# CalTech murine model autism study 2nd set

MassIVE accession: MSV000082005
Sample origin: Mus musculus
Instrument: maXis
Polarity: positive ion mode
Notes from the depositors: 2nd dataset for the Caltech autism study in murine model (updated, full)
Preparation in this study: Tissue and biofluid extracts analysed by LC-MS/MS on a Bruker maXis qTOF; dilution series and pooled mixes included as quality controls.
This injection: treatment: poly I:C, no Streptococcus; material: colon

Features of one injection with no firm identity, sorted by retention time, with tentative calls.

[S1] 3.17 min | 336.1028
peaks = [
    (336.1017, 100, "precursor"),
    (334.1290, 16),
    (328.6773, 11),
    (328.1832, 7),
    (316.1123, 8),
    (280.0576, 7),
    (270.1508, 8),
    (262.1516, 10),
    (234.0891, 7, "C11H12N3O3+"),
    (232.1169, 7, "C14H18NS+"),
    (227.1151, 8),
    (221.0705, 8, "C14H9N2O+"),
    (220.1427, 8),
    (207.1207, 9),
    (199.0884, 17, "C12H11N2O+"),
    (192.0524, 14, "C9H8N2O3+•"),
    (190.0862, 10, "C11H12NO2+"),
    (190.0332, 62, "C10H8NOS+"),
    (189.0306, 37, "C9H5N2O3+"),
    (185.0749, 10, "C8H13N2OS+"),
    (174.0784, 43, "C10H10N2O+•"),
    (174.0252, 10, "C9H6N2S+•"),
    (170.0290, 8),
    (160.0467, 7),
    (149.0315, 6),
    (148.0785, 9),
    (144.0298, 7, "C5H6NO4+"),
    (143.0278, 9, "C5H7N2OS+"),
    (142.0653, 7, "C10H8N+"),
    (140.0506, 9, "C10H6N+"),
    (137.0292, 9, "C7H7NS+•"),
    (136.0610, 7, "C4H10NO4+"),
    (129.0127, 7, "C4H5N2OS+"),
    (118.0627, 6),
    (86.0981, 8),
    (78.9312, 6)
]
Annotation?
Ion C15H18N3O4S+, likely [M+H]+ of C15H17N3O4S; structure open. A better scan would help confirm this. (p = 0.83).
Possible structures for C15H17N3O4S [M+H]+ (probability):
- O=C(O)CNC(=O)C1CSC(Cc2c[nH]c3ccc(O)cc23)N1 (in silico) (0.18)
- none of these (0.82)

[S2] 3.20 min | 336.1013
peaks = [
    (336.1014, 100, "precursor"),
    (326.1715, 8),
    (320.1170, 4),
    (317.0894, 4),
    (303.2245, 4),
    (298.1977, 3),
    (293.0732, 4),
    (277.0794, 8, "C14H15NO3S+•"),
    (264.0868, 3),
    (242.1558, 4),
    (239.1489, 5),
    (233.0961, 5),
    (216.0487, 6, "C12H10NOS+"),
    (213.1314, 4),
    (203.0486, 17, "C7H11N2O3S+"),
    (200.1511, 4),
    (200.0908, 9),
    (199.0904, 6, "C9H15N2OS+"),
    (191.0379, 13),
    (190.0331, 38, "C10H8NOS+"),
    (189.0327, 47, "C6H9N2O3S+"),
    (185.0722, 5, "C11H9N2O+"),
    (174.0791, 12, "C10H10N2O+•"),
    (169.1898, 3),
    (159.0663, 5, "C7H11O4+"),
    (149.0799, 4),
    (148.0780, 36),
    (146.0859, 4),
    (143.0288, 10, "C5H7N2OS+"),
    (133.0567, 4),
    (132.0487, 4, "C5H10NOS+"),
    (120.0835, 10),
    (86.0059, 7, "C3H4NS+")
]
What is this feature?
Tentative composition C15H18N3O4S+. (p = 0.52)

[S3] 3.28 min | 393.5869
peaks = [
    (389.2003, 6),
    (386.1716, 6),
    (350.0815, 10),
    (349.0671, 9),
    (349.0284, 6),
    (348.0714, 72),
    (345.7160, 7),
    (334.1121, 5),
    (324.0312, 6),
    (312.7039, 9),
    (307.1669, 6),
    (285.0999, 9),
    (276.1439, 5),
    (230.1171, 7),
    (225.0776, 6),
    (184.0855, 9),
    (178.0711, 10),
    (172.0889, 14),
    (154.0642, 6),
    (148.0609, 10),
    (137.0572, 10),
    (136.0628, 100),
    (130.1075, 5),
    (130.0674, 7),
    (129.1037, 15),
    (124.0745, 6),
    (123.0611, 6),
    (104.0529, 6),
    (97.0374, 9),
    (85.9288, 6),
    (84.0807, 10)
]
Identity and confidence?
By mass alone: 129.1037 C6H13N2O+, 84.0807 C5H10N+. No confident formula. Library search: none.

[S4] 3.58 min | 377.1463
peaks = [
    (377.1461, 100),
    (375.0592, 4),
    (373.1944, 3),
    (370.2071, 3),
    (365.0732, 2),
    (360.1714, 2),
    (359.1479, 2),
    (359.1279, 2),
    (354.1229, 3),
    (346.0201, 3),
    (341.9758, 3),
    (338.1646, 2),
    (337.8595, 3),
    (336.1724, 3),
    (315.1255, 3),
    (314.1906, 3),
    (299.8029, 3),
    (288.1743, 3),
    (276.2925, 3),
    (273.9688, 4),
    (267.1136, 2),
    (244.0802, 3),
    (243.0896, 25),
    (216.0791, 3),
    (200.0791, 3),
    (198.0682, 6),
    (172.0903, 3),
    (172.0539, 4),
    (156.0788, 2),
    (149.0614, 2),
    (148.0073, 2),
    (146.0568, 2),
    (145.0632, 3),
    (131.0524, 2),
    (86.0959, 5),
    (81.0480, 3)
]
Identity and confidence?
[M+H]+ of C17H20N4O6; best candidate, uncertain: Riboflavin, Cc1cc2nc3c(=O)[nH]c(=O)nc-3n(CC(O)C(O)C(O)CO)c2cc1C.

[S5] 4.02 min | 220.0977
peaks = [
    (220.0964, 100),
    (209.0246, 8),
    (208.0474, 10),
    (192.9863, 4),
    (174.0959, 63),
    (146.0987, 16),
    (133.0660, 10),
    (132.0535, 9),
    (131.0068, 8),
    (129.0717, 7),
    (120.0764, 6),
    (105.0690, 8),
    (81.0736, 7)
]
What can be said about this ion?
Composition C12H14NO3+; not identified further.

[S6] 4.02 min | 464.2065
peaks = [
    (464.2061, 11, "precursor"),
    (462.2973, 5),
    (462.2397, 5),
    (461.9080, 6),
    (450.0069, 5),
    (448.7733, 7),
    (446.1922, 24),
    (439.4419, 9),
    (401.1223, 5),
    (400.9048, 6),
    (396.4594, 6),
    (339.2546, 5),
    (337.1577, 5, "C17H25N2O3S+"),
    (337.1168, 7),
    (317.1591, 13),
    (310.0819, 8),
    (308.0912, 100, "C10H18N3O6S+"),
    (306.0755, 6, "C10H16N3O6S+"),
    (233.0522, 10),
    (226.1575, 9),
    (217.0846, 7),
    (205.0768, 6, "C14H9N2+"),
    (201.1341, 5),
    (201.0780, 7),
    (186.1248, 8, "C8H16N3O2+"),
    (179.0478, 22),
    (177.0295, 23, "C8H5N2O3+"),
    (170.1013, 6, "C9H16NS+"),
    (166.0933, 7),
    (162.0234, 25, "C5H8NO3S+"),
    (159.0841, 7, "C8H15OS+"),
    (139.1105, 46),
    (129.1020, 9, "C6H13N2O+"),
    (124.0787, 6),
    (86.0928, 6),
    (76.0222, 7, "C2H6NS+")
]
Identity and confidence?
[M+H]+ of C19H33N3O8S; probably 4-hydroxynonenal glutathione, CCCCCC(O)C(CC=O)SCC(NC(=O)CCC(N)C(=O)O)C(=O)NCC(=O)O or a near isomer. (p = 0.76).
Possible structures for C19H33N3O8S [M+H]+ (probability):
- 4-hydroxynonenal glutathione, CCCCCC(O)C(CC=O)SCC(NC(=O)CCC(N)C(=O)O)C(=O)NCC(=O)O (0.37)
- GSHNA, CCCCCC1OC(O)CC1SCC(NC(=O)CCC(N)C(=O)O)C(=O)NCC(=O)O (0.23)
- none of these (0.40)

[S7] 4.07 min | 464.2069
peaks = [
    (464.2094, 6, "precursor"),
    (447.1972, 2),
    (446.1947, 18, "C19H32N3O7S+ loss of H2O"),
    (431.2567, 2),
    (360.2313, 2),
    (335.1637, 4),
    (317.1566, 3),
    (310.0838, 3),
    (309.0972, 16),
    (308.0913, 100, "C10H18N3O6S+"),
    (308.0146, 2),
    (233.0582, 7, "C8H13N2O4S+"),
    (214.1245, 2),
    (204.1087, 2),
    (201.1237, 3),
    (180.0443, 3),
    (179.0484, 35),
    (177.0373, 9, "C10H9OS+"),
    (162.0230, 13, "C5H8NO3S+"),
    (139.1128, 23, "C9H15O+"),
    (130.0507, 4, "C5H8NO3+"),
    (121.1023, 3),
    (120.0833, 3),
    (116.0189, 2),
    (102.0557, 2),
    (76.0239, 3)
]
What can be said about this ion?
[M+H]+ of C19H33N3O8S; probably 4-hydroxynonenal glutathione, CCCCCC(O)C(CC=O)SCC(NC(=O)CCC(N)C(=O)O)C(=O)NCC(=O)O or a near isomer. Likely class: Carboxylic acids and derivatives. (p = 0.82).
Possible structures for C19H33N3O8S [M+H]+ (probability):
- GSHNA, CCCCCC1OC(O)CC1SCC(NC(=O)CCC(N)C(=O)O)C(=O)NCC(=O)O (0.30)
- 4-hydroxynonenal glutathione, CCCCCC(O)C(CC=O)SCC(NC(=O)CCC(N)C(=O)O)C(=O)NCC(=O)O (0.24)
- none of these (0.46)

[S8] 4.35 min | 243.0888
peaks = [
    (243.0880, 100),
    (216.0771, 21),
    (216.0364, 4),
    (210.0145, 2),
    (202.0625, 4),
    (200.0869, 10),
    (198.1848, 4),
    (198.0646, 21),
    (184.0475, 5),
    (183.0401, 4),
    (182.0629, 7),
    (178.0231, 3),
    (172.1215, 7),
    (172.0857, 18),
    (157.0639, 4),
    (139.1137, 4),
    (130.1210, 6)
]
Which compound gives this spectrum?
[M+H]+ of C12H10N4O2; probably lumichrome, Cc1cc2nc3[nH]c(=O)[nH]c(=O)c3nc2cc1C or a near isomer.

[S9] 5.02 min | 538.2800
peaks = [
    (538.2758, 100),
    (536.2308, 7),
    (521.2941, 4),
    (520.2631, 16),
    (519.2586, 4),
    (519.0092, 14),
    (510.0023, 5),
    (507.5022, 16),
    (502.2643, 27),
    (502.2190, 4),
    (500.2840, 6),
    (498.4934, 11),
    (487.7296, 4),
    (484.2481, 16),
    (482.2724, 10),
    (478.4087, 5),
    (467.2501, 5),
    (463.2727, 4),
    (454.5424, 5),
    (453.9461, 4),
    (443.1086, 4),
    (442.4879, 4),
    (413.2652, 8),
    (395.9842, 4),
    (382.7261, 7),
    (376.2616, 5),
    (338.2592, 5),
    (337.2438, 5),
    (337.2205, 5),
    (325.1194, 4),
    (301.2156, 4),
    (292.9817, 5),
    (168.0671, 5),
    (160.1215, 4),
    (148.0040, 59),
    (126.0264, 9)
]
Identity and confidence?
Precursor loses 3 H2O to 484.2481. No confident formula. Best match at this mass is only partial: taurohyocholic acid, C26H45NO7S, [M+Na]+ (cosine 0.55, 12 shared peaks).

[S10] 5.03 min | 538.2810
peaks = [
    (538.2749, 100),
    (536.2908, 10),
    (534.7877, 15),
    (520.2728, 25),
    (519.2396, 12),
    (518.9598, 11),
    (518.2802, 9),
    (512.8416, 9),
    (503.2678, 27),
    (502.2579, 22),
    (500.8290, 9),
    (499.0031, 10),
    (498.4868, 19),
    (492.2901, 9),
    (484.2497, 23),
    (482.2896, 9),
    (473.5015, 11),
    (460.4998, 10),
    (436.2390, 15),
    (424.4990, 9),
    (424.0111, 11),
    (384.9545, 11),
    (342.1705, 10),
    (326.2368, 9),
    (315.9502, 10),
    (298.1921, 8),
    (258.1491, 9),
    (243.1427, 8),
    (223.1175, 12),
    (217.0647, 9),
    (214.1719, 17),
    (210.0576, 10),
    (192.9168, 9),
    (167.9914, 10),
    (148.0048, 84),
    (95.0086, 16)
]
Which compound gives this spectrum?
Precursor loses H2O to 520.2728, 3 H2O to 484.2497. Ranked ion formulas (unconfirmed): C26H45NNaO7S+ (score 0.16, explains 53%). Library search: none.

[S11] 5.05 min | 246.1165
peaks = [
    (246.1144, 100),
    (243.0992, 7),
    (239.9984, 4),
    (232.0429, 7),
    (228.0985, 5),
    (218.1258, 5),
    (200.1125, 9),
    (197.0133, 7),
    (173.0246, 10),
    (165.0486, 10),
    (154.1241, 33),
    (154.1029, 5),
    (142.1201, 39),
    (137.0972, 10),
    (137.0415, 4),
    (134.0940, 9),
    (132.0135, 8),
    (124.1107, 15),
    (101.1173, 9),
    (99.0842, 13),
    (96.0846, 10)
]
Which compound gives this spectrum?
Precursor loses CH2O2 to 200.1125. By mass alone: 154.1241 C9H16NO+, 137.0972 C9H13O+. No confident formula. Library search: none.

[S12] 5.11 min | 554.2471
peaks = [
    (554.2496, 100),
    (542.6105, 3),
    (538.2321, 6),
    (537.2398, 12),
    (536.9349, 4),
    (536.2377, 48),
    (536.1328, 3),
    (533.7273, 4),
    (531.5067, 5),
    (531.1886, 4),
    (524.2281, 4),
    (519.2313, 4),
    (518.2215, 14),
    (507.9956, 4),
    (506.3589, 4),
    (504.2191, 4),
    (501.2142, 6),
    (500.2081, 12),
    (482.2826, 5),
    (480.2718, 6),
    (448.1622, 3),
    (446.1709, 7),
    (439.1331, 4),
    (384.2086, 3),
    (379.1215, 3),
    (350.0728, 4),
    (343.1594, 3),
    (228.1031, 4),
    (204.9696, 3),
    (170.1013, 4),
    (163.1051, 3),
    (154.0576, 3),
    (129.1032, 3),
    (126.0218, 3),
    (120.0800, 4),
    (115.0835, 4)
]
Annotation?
Precursor loses H2O to 536.2377. By mass alone: 129.1032 C6H13N2O+. No confident formula. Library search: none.

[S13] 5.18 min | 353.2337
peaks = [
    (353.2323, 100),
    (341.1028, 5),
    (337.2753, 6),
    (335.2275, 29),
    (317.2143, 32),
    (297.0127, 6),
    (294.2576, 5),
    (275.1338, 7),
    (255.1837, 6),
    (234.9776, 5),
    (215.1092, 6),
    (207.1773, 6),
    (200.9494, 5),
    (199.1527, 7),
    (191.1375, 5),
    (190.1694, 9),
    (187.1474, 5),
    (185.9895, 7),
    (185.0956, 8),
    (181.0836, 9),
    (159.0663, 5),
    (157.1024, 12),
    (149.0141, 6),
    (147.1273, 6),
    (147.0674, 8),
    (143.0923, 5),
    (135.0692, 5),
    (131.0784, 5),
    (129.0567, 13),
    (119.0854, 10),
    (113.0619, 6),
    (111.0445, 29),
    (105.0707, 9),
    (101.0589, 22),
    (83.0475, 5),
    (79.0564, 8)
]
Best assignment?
Tentative composition C20H33O5+.

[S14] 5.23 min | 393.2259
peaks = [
    (393.2263, 100, "precursor"),
    (391.2168, 1),
    (390.9418, 2),
    (390.2760, 2),
    (382.2118, 2),
    (378.2578, 3),
    (377.2370, 2),
    (376.2216, 8, "C20H33NaO5+•"),
    (375.2146, 22, "C20H32NaO5+ loss of H2O"),
    (373.1664, 2),
    (356.1382, 2),
    (329.1317, 1),
    (326.8372, 1),
    (321.6986, 2),
    (304.1434, 2),
    (302.2711, 2),
    (298.0979, 2),
    (288.1289, 2),
    (284.0663, 1),
    (282.9703, 1),
    (278.1581, 1),
    (271.1787, 1),
    (257.9714, 2),
    (246.8899, 2),
    (243.0491, 2),
    (237.0262, 1),
    (229.0815, 1),
    (221.1251, 1),
    (219.2153, 2),
    (199.1694, 1, "C12H23O2+"),
    (152.0406, 2),
    (151.0772, 2),
    (149.0229, 3, "C8H5O3+"),
    (130.0507, 1),
    (129.0695, 2, "C10H9+"),
    (109.1019, 1, "C8H13+")
]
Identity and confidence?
Tentative composition C20H34NaO6+. (p = 0.84).
Possible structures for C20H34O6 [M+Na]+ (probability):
- 6-keto-PGF1a, CCCCCC(O)C=CC1C(O)CC(O)C1CC(=O)CCCCC(=O)O (0.11)
- CCCCCC=CCC(O)C=CC(O)C1CC(O)C(CCCC(=O)O)O1 (0.04)
- none of these (0.85)

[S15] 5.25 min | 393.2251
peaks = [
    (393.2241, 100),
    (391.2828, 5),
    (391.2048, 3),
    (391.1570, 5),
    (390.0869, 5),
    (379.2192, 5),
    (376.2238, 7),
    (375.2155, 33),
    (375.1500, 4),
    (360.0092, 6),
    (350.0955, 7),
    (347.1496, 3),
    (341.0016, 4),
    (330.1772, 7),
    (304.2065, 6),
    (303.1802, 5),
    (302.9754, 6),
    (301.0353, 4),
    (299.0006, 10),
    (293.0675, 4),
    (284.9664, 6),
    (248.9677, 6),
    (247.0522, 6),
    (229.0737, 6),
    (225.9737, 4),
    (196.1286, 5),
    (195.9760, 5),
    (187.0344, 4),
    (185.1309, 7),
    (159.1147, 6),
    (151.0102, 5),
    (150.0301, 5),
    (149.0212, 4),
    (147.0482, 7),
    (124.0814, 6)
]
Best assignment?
[M+Na]+ of C20H34O6; best candidate, uncertain: 6-keto-PGF1a, CCCCCC(O)C=CC1C(O)CC(O)C1CC(=O)CCCCC(=O)O.

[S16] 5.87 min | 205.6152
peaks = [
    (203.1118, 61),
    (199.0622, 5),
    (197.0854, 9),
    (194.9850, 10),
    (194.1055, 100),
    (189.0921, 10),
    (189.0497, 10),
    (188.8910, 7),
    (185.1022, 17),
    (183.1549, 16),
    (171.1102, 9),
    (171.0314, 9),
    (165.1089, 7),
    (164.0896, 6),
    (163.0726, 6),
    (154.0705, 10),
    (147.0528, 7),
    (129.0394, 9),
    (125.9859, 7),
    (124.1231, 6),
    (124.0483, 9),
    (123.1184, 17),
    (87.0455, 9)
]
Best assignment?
No confident formula. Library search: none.
